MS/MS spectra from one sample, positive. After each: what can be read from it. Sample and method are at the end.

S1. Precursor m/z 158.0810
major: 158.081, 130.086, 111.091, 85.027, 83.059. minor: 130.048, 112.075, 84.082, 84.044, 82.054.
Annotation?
The ion is C7H12NO3+. Eluted at 0.3 min.

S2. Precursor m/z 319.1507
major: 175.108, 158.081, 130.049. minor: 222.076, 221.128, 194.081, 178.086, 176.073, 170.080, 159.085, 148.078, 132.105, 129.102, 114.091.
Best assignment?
Ion formula probably C13H23N2O7+. (p = 0.69). Eluted at 0.4 min.
Peak formulas, by exact mass: 114.091 C6H12NO+; 129.102 C6H13N2O+ (loss of C7H10O6); 130.049 C5H8NO3+ (loss of C8H15NO4); 158.081 C7H12NO3+ (loss of C6H11NO4); 170.080 C8H12NO3+ (loss of C5H11NO4); 175.108 C7H15N2O3+ (loss of C6H8O4); 178.086 C10H12NO2+ (loss of C3H11NO5); 194.081 C10H12NO3+ (loss of C3H11NO4); 221.128 C12H17N2O2+ (loss of CH6O5); 222.076 C11H12NO4+ (loss of C2H11NO3)

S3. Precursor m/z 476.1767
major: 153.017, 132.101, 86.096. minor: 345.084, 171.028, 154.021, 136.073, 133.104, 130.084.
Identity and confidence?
Ion formula probably C20H30NO12+. Class: Carboxylic acids and derivatives. (p = 0.73). Eluted at 0.4 min.
Peak formulas, by exact mass: 86.096 C5H12N+; 132.101 C6H14NO2+; 153.017 C7H5O4+; 171.028 C7H7O5+

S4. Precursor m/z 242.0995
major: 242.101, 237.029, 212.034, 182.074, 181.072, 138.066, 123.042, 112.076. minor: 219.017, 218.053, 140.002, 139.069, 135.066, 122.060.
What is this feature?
The ion is C9H17NNaO5+. This ion alone may not settle the call. Eluted at 0.6 min.

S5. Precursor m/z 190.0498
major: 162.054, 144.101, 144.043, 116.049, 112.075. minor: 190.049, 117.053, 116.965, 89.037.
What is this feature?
Likely Kynurenic acid, O=C(O)c1cc(=O)c2ccccc2[nH]1 (C10H7NO3, [M+H]+). Class: Quinolines and derivatives. (p = 0.76). Eluted at 1.3 min.
Ranked candidates for C10H7NO3 [M+H]+: Kynurenic acid, O=C(O)c1cc(=O)c2ccccc2[nH]1 (76%); 8-hydroxy-2-quinolinecarboxylic acid, O=C(O)c1ccc2cccc(O)c2n1 (5%); something else (19%)
Peak formulas, by exact mass: 116.049 C8H6N+ (loss of C2H2O3); 144.043 C9H6NO+ (loss of CH2O2); 162.054 C9H8NO2+ (loss of CO); 190.049 precursor

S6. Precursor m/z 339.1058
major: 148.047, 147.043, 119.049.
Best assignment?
[M+H]+ of C16H18O8; a weak lead is 4-P-Coumaroylquinic acid, O=C(C=Cc1ccc(O)cc1)OC1C(O)CC(O)(C(=O)O)CC1O or something close to it. (p = 0.58). Eluted at 1.7 min.
Ranked candidates for C16H18O8 [M+H]+: O=C(C=Cc1ccc(O)cc1)OC1CC(O)(C(=O)O)CC(O)C1O (30%); 4-P-Coumaroylquinic acid, O=C(C=Cc1ccc(O)cc1)OC1C(O)CC(O)(C(=O)O)CC1O (12%); something else (58%)
Peak formulas, by exact mass: 119.049 C8H7O+; 147.043 C9H7O2+ (loss of C7H12O6)

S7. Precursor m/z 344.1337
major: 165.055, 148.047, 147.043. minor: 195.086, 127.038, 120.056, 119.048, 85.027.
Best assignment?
[M+NH4]+ of C15H18O8; a weak lead is Coumaroyl Hexoside, O=C(C=Cc1ccc(O)cc1)OC1OC(CO)C(O)C(O)C1O or something close to it. Class: Cinnamic acids and derivatives. (p = 0.56). Eluted at 2.0 min.
Ranked candidates for C15H18O8 [M+NH4]+: Coumaroyl Hexoside, O=C(C=Cc1ccc(O)cc1)OC1OC(CO)C(O)C(O)C1O (56%); O=C(C=Cc1ccccc1O)OC1OC(CO)C(O)C(O)C1O (5%); O=C(C=Cc1ccc(O)cc1)OCC1OC(O)C(O)C(O)C1O (4%); O=C(O)C=Cc1ccc(OC2OC(CO)C(O)C(O)C2O)cc1 (4%); something else (31%)
Peak formulas, by exact mass: 119.048 C8H7O+; 127.038 C6H7O3+; 147.043 C9H7O2+ (loss of C6H15NO6); 165.055 C9H9O3+ (loss of C6H13NO5); 195.086 C7H15O6+ (loss of C8H7NO2)

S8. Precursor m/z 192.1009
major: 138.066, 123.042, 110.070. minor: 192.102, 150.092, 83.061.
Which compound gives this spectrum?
Ion formula probably C11H14NO2+. This scan alone may not settle the call. Eluted at 2.7 min.

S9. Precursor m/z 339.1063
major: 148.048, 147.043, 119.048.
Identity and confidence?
[M+H]+ of C16H18O8; a weak lead is 4-P-Coumaroylquinic acid, O=C(C=Cc1ccc(O)cc1)OC1C(O)CC(O)(C(=O)O)CC1O or something close to it. (p = 0.58). Eluted at 2.7 min.
Ranked candidates for C16H18O8 [M+H]+: O=C(C=Cc1ccc(O)cc1)OC1CC(O)(C(=O)O)CC(O)C1O (30%); 4-P-Coumaroylquinic acid, O=C(C=Cc1ccc(O)cc1)OC1C(O)CC(O)(C(=O)O)CC1O (12%); something else (58%)
Peak formulas, by exact mass: 119.048 C8H7O+; 147.043 C9H7O2+ (loss of C7H12O6)

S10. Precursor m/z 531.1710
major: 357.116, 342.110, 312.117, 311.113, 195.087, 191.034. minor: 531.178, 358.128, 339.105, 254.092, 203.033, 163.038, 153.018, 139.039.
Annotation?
Likely formula C23H32O15 ([M+H-H2O]+, ion C23H31O14+). Class: Cinnamic acids and derivatives. This scan alone may not settle the call. (p = 0.87). Eluted at 3.5 min.
Ranked candidates for C23H32O15 [M+H-H2O]+: Sibiricose A1, COc1cc(C=CC(=O)OCC2OC(OC3(CO)OC(CO)C(O)C3O)C(O)C(O)C2O)cc(OC)c1O (29%); Sibiricose A6, COc1cc(C=CC(=O)OC2C(O)C(CO)OC2(CO)OC2OC(CO)C(O)C(O)C2O)cc(OC)c1O (8%); something else (63%)
Peak formulas, by exact mass: 139.039 C7H7O3+; 153.018 C7H5O4+; 163.038 C9H7O3+; 191.034 C10H7O4+; 203.033 C11H7O4+; 311.113 C15H19O7+; 339.105 C16H19O8+ (loss of C7H12O6); 357.116 C16H21O9+ (loss of C7H10O5)

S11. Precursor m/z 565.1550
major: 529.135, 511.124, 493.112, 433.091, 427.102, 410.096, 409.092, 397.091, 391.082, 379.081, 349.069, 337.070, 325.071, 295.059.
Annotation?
The ion is C26H29O14+. Class: Flavonoids. (p = 1.00). Eluted at 3.5 min.
Peak formulas, by exact mass: 295.059 C17H11O5+; 325.071 C18H13O6+; 337.070 C19H13O6+; 397.091 C21H17O8+ (loss of C5H12O6); 427.102 C22H19O9+ (loss of C4H10O5); 433.091 C24H17O8+ (loss of C2H12O6); 493.112 C26H21O10+ (loss of H8O4); 511.124 C26H23O11+ (loss of 3 H2O); 529.135 C26H25O12+ (loss of 2 H2O)

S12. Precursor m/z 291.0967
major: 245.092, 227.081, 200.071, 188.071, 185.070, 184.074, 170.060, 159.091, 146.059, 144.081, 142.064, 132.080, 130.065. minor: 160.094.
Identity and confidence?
[M+H]+ of C14H14N2O5; best candidate, uncertain: Malonyltryptophan, O=C(O)CC(=O)NC(Cc1c[nH]c2ccccc12)C(=O)O. Class: Carboxylic acids and derivatives. (p = 0.66). Eluted at 3.6 min.
Ranked candidates for C14H14N2O5 [M+H]+: Malonyltryptophan, O=C(O)CC(=O)NC(Cc1c[nH]c2ccccc12)C(=O)O (66%); something else (34%)
Peak formulas, by exact mass: 130.065 C9H8N+ (loss of C5H7NO5); 132.080 C9H10N+ (loss of C5H5NO5); 142.064 C10H8N+ (loss of C4H7NO5); 144.081 C10H10N+ (loss of C4H5NO5); 146.059 C9H8NO+ (loss of C5H7NO4); 159.091 C10H11N2+ (loss of C4H4O5); 170.060 C11H8NO+ (loss of C3H7NO4); 185.070 C11H9N2O+ (loss of C3H6O4); 188.071 C11H10NO2+ (loss of C3H5NO3); 200.071 C12H10NO2+ (loss of C2H5NO3); 227.081 C13H11N2O2+ (loss of CH2O2 + H2O); 245.092 C13H13N2O3+ (loss of CH2O2)

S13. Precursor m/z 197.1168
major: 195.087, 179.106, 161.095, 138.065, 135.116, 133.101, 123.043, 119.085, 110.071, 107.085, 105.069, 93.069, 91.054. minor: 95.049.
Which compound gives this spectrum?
Likely Loliolide, CC1(C)CC(O)CC2(C)OC(=O)C=C12 (C11H16O3, [M+H]+). (p = 0.86). Eluted at 3.7 min.
Ranked candidates for C11H16O3 [M+H]+: Loliolide, CC1(C)CC(O)CC2(C)OC(=O)C=C12 (86%); something else (14%)
Peak formulas, by exact mass: 91.054 C7H7+ (loss of C4H10O3); 93.069 C7H9+ (loss of C4H8O3); 95.049 C6H7O+ (loss of C5H10O2); 105.069 C8H9+ (loss of C3H8O3); 107.085 C8H11+ (loss of C3H6O3); 119.085 C9H11+ (loss of C2H6O3); 123.043 C7H7O2+ (loss of C4H10O); 133.101 C10H13+ (loss of CH2O2 + H2O); 135.116 C10H15+ (loss of CH2O3); 161.095 C11H13O+ (loss of 2 H2O); 179.106 C11H15O2+ (loss of H2O)

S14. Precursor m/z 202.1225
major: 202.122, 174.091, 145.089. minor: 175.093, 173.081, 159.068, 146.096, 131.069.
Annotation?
Ion formula probably C13H16NO+. This scan alone may not settle the call. (p = 0.79). Eluted at 3.8 min.
Ranked candidates for C13H15NO [M+H]+: 6-ethoxy-2,4-dimethylquinoline, CCOc1ccc2nc(C)cc(C)c2c1 (11%); something else (89%)
Peak formulas, by exact mass: 146.096 C10H12N+ (loss of C3H4O); 174.091 C11H12NO+ (loss of C2H4); 202.122 precursor

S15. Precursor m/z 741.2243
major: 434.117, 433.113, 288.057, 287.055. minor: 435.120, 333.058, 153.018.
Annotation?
[M+H]+ of C33H40O19; a weak lead is CC1OC(Oc2c(-c3ccc(O)cc3)oc3cc(OC4OC(CO)C(O)C(O)C4OC4OC(C)C(O)C(O)C4O)cc(O)c3c2=O)C(O)C(O)C1O or something close to it. Class: Flavonoids. (p = 0.53). Eluted at 3.8 min.
Ranked candidates for C33H40O19 [M+H]+: CC1OC(Oc2cc(O)c3c(=O)c(OC4OC(C)C(O)C(O)C4OC4OC(CO)C(O)C(O)C4O)c(-c4ccc(O)cc4)oc3c2)C(O)C(O)C1O (13%); CC1OC(Oc2cc(O)c3c(=O)c(OC4OC(C)C(OC5OC(CO)C(O)C(O)C5O)C(O)C4O)c(-c4ccc(O)cc4)oc3c2)C(O)C(O)C1O (13%); Kaempferol-3-Glucoside-2''-Rhamnoside-7-Rhamnoside, CC1OC(Oc2cc(O)c3c(=O)c(OC4OC(CO)C(O)C(O)C4OC4OC(C)C(O)C(O)C4O)c(-c4ccc(O)cc4)oc3c2)C(O)C(O)C1O (8%); CC1OC(Oc2c(-c3ccc(O)cc3)oc3cc(OC4OC(CO)C(O)C(O)C4OC4OC(C)C(O)C(O)C4O)cc(O)c3c2=O)C(O)C(O)C1O (8%); something else (58%)
Peak formulas, by exact mass: 287.055 C15H11O6+; 433.113 C21H21O10+

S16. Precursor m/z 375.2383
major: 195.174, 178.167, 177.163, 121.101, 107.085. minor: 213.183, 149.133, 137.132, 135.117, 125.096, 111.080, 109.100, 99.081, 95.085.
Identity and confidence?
[M+H]+ of C19H34O7; a weak lead is Tsangane L 3-glucoside, CC1=C(CCC(C)O)C(C)(C)CC(OC2OC(CO)C(O)C(O)C2O)C1 or something close to it. Class: Prenol lipids. (p = 0.65). Eluted at 3.9 min.
Ranked candidates for C19H34O7 [M+H]+: Tsangane L 3-glucoside, CC1=C(CCC(C)O)C(C)(C)CC(OC2OC(CO)C(O)C(O)C2O)C1 (34%); CC1=C(CCC(C)OC2OC(CO)C(O)C(O)C2O)C(C)(C)CC(O)C1 (12%); something else (54%)
Peak formulas, by exact mass: 95.085 C7H11+; 107.085 C8H11+; 109.100 C8H13+; 111.080 C7H11O+; 121.101 C9H13+; 125.096 C8H13O+; 135.117 C10H15+; 137.132 C10H17+; 149.133 C11H17+; 177.163 C13H21+ (loss of C6H14O7); 195.174 C13H23O+ (loss of C6H12O6); 213.183 C13H25O2+ (loss of C6H10O5)

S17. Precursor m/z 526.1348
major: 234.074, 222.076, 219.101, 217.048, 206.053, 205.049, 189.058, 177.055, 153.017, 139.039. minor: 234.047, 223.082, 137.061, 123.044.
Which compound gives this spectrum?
Ion formula probably C26H24NO11+. This scan alone may not settle the call. (p = 0.60). Eluted at 3.9 min.
Ranked candidates for C26H25NO12 [M+H-H2O]+: O=C(C=Cc1ccc(O)c(O)c1)OC1CC(O)(C(=O)O)CC(O)C1OC(=O)CC1(O)C(=O)Nc2ccccc21 (11%); O=C(C=Cc1ccc(O)c(O)c1)OC1CC(O)(C(=O)O)CC(OC(=O)CC2(O)C(=O)Nc3ccccc32)C1O (7%); something else (82%)
Peak formulas, by exact mass: 123.044 C7H7O2+; 139.039 C7H7O3+; 153.017 C7H5O4+; 177.055 C10H9O3+; 205.049 C11H9O4+; 217.048 C12H9O4+; 219.101 C13H15O3+; 222.076 C11H12NO4+; 234.074 C12H12NO4+

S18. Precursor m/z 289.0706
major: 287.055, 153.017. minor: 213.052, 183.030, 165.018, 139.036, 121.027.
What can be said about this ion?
Reads as calcium adduct ion (CaC9H17N2O6+). (p = 0.69). Eluted at 3.9 min.

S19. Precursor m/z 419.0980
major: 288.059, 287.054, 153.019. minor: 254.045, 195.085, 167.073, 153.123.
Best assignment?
Ion formula probably C20H19O10+. This ion alone may not settle the call. (p = 0.72). Eluted at 4.1 min.
Peak formulas, by exact mass: 287.054 C15H11O6+ (loss of C5H8O4)

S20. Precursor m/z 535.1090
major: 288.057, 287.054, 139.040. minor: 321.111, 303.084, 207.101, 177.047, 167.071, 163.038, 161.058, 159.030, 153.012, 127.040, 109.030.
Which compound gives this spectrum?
[M+H]+ of C24H22O14; a weak lead is UNII-Y21Y84KXUM, O=C(O)CC(=O)OCC1OC(Oc2c(-c3ccc(O)cc3)oc3cc(O)cc(O)c3c2=O)C(O)C(O)C1O or something close to it. Class: Flavonoids. (p = 0.64). Eluted at 4.2 min.
Ranked candidates for C24H22O14 [M+H]+: UNII-Y21Y84KXUM, O=C(O)CC(=O)OCC1OC(Oc2c(-c3ccc(O)cc3)oc3cc(O)cc(O)c3c2=O)C(O)C(O)C1O (64%); something else (36%)
Peak formulas, by exact mass: 161.058 C10H9O2+; 163.038 C9H7O3+; 207.101 C12H15O3+; 287.054 C15H11O6+; 303.084 C16H15O6+; 321.111 C20H17O4+

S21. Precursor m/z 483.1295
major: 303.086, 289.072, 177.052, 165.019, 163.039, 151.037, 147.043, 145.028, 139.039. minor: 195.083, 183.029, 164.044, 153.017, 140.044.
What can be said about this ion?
[M+H]+ of C25H22O10; a weak lead is Epigallocatechin-3-O-ferulate, COc1cc(C=CC(=O)OC2Cc3c(O)cc(O)cc3OC2c2cc(O)c(O)c(O)c2)ccc1O or something close to it. Class: Flavonoids. (p = 0.52). Eluted at 4.2 min.
Ranked candidates for C25H22O10 [M+H]+: Epigallocatechin-3-O-ferulate, COc1cc(C=CC(=O)OC2Cc3c(O)cc(O)cc3OC2c2cc(O)c(O)c(O)c2)ccc1O (36%); something else (64%)
Peak formulas, by exact mass: 139.039 C7H7O3+; 145.028 C9H5O2+; 147.043 C9H7O2+; 163.039 C9H7O3+; 183.029 C8H7O5+; 303.086 C16H15O6+ (loss of C9H8O4)

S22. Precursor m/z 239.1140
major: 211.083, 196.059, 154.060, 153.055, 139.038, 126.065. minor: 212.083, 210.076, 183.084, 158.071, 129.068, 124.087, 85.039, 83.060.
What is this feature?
[M+H]+ of C10H14N4O3; best candidate, uncertain: 8-Ethoxycaffeine, CCOc1nc2c(c(=O)n(C)c(=O)n2C)n1C. Class: Imidazopyrimidines. (p = 0.68). Eluted at 4.3 min.
Ranked candidates for C10H14N4O3 [M+H]+: 8-Ethoxycaffeine, CCOc1nc2c(c(=O)n(C)c(=O)n2C)n1C (68%); something else (32%)
Peak formulas, by exact mass: 83.060 C4H7N2+ (loss of C6H8N2O3); 85.039 C3H5N2O+ (loss of C7H10N2O2); 124.087 C6H10N3+ (loss of C4H5NO3); 126.065 C5H8N3O+ (loss of C5H7NO2); 139.038 C7H7O3+ (loss of C3H8N4); 153.055 C8H9O3+ (loss of C2H6N4); 154.060 C6H8N3O2+ (loss of C4H7NO); 158.071 C9H8N3+ (loss of CH7NO3); 196.059 C7H8N4O3+•; 211.083 C8H11N4O3+ (loss of C2H4)

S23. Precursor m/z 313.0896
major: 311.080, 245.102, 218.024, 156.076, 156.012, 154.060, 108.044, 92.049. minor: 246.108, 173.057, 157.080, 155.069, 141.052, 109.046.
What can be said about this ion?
Small ions: 156.076 C6H10N3O2+, 154.060 C6H8N3O2+, 92.049 C6H6N+. Eluted at 4.3 min.

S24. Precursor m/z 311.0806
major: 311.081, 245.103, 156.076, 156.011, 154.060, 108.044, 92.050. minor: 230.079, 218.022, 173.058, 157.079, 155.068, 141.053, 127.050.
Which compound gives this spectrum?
Likely Sulfadimethoxine, COc1cc(NS(=O)(=O)c2ccc(N)cc2)nc(OC)n1 (C12H14N4O4S, [M+H]+). Class: Benzene and substituted derivatives. (p = 0.79). Eluted at 4.4 min.
Ranked candidates for C12H14N4O4S [M+H]+: Sulfadimethoxine, COc1cc(NS(=O)(=O)c2ccc(N)cc2)nc(OC)n1 (79%); sulphamoprine, COc1cc(OC)nc(NS(=O)(=O)c2ccc(N)cc2)n1 (9%); Sulfadoxine, COc1ncnc(NS(=O)(=O)c2ccc(N)cc2)c1OC (5%); something else (7%)
Peak formulas, by exact mass: 92.050 C6H6N+ (piece *c1ccc(N)cc1); 108.044 C6H6NO+; 154.060 C6H8N3O2+ (piece *Nc1cc(OC)nc(OC)n1); 156.011 C6H6NO2S+ (piece *S(=O)(=O)c1ccc(N)cc1); 156.076 C6H10N3O2+ (piece *Nc1cc(OC)nc(OC)n1); 218.022 C6H8N3O4S+ (piece *S(=O)(=O)Nc1cc(OC)nc(OC)n1); 245.103 C12H13N4O2+ (loss of H2O2S); 311.081 precursor

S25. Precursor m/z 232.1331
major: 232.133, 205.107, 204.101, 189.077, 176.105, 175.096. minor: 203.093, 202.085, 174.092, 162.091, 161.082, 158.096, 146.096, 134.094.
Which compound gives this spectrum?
Likely formula C14H17NO2 ([M+H]+, ion C14H18NO2+). (p = 0.71). Eluted at 5.2 min.
Ranked candidates for C14H17NO2 [M+H]+: 6-ethoxy-2,2,4-trimethylquinolin-8-one, CCOC1=CC(=O)C2=NC(C)(C)C=C(C)C2=C1 (17%); something else (83%)
Peak formulas, by exact mass: 146.096 C10H12N+ (loss of C4H6O2); 158.096 C11H12N+ (loss of C3H6O2); 162.091 C10H12NO+ (loss of C4H6O); 189.077 C11H11NO2+•; 204.101 C12H14NO2+ (loss of C2H4); 232.133 precursor

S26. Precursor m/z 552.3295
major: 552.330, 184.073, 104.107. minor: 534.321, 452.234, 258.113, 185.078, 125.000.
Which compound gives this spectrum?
A weak lead: LPC 18:2;O2, C26H50NO9P, [M+H]+. (p = 0.88). Eluted at 5.3 min.
Peak formulas, by exact mass: 104.107 C5H14NO+; 125.000 C2H6O4P+; 184.073 C5H15NO4P+; 258.113 C15H16NO3+; 552.330 precursor

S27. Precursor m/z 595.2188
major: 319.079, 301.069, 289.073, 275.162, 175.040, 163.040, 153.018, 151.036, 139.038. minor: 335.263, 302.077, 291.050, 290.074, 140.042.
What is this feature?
[M+H]+ of C32H34O11; a weak lead is CC(C)=CCCC(C)=CCc1c(O)cc(O)c2c1OC(c1cc(O)c(O)c(O)c1)C(OC(=O)c1cc(O)c(O)c(O)c1)C2 or something close to it. (p = 0.50). Eluted at 5.5 min.
Ranked candidates for C32H34O11 [M+H]+: CC(C)=CCCC(C)=CCc1c(O)cc(O)c2c1OC(c1cc(O)c(O)c(O)c1)C(OC(=O)c1cc(O)c(O)c(O)c1)C2 (11%); something else (89%)
Peak formulas, by exact mass: 139.038 C7H7O3+; 153.018 C7H5O4+; 291.050 C14H11O7+; 301.069 C16H13O6+; 319.079 C16H15O7+

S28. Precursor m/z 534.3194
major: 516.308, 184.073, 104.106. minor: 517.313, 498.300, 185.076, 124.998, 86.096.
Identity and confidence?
Probably PC 18:2, C26H48NO8P, as [M+H]+. (p = 0.86). Eluted at 5.6 min.
Peak formulas, by exact mass: 86.096 C5H12N+; 104.106 C5H14NO+; 184.073 C5H15NO4P+; 516.308 C26H47NO7P+ (loss of H2O)

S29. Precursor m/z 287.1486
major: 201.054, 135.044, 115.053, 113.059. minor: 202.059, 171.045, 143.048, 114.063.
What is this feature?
[M+H]+ of C14H22O6; best candidate, uncertain: C=C(C)C(=O)OCCOCCOCCOC(=O)C(=C)C. (p = 0.56). Eluted at 5.6 min.
Ranked candidates for C14H22O6 [M+H]+: C=C(C)C(=O)OCCOCCOCCOC(=O)C(=C)C (56%); something else (44%)
Peak formulas, by exact mass: 113.059 C6H9O2+ (loss of C8H14O4); 115.053 C9H7+ (loss of C5H16O6); 135.044 C8H7O2+ (loss of C6H16O4); 143.048 C10H7O+ (loss of C4H16O5)

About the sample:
Source given for the study: food metagenome
Instrument: maXis
This injection: material: Tea_leaf_unsweetened; method: C18 reverse phase UHPLC, ESI positive, Bruker maXis impact HD; extract: ethanol-water (19:1); food category: food_source_plant; setting: solid material, frozen
Project: GFOP - Food - Beverage - Data set 1
Tags: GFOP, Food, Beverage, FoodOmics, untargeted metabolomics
